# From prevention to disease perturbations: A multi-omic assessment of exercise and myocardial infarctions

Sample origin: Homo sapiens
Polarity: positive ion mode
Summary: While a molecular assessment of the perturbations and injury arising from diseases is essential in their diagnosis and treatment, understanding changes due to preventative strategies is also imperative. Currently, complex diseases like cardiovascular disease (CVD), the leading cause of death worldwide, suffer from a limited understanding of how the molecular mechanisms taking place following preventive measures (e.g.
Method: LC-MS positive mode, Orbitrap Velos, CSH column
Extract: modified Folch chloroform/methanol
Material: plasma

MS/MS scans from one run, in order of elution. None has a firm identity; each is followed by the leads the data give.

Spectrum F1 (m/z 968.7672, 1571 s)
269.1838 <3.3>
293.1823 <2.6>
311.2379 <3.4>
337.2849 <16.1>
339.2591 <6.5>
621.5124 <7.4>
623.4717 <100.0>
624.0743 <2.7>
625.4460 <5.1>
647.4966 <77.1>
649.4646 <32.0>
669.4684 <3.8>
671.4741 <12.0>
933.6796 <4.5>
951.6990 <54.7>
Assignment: Ion formula probably C63H102NO6+.

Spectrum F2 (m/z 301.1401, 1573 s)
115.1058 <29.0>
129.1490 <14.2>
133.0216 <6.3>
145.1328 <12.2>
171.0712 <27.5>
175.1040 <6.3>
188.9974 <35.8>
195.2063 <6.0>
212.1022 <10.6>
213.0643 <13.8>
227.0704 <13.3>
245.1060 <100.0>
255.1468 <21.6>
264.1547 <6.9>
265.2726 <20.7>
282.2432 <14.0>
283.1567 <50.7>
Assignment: Ion formula probably C16H22NaO4+. A better scan would help confirm this.

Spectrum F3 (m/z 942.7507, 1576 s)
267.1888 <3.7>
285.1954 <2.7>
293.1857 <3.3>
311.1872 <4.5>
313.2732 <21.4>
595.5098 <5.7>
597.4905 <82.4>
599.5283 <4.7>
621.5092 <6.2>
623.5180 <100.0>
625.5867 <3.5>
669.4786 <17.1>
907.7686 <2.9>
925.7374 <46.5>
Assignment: Ion formula probably C61H100NO6+. Likely class: Glycerolipids.
